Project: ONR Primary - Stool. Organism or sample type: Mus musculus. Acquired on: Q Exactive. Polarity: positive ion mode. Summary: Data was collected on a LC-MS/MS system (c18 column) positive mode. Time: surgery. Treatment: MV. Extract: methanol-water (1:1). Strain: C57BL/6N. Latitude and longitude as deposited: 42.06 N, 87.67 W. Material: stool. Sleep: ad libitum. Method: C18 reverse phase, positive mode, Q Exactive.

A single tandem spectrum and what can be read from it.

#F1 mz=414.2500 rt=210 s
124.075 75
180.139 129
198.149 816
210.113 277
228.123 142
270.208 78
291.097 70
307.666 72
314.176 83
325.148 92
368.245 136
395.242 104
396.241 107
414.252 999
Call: Losses from the precursor: H2O to 396.241, CH2O2 to 368.245. By mass alone: 124.075 C7H10NO+.
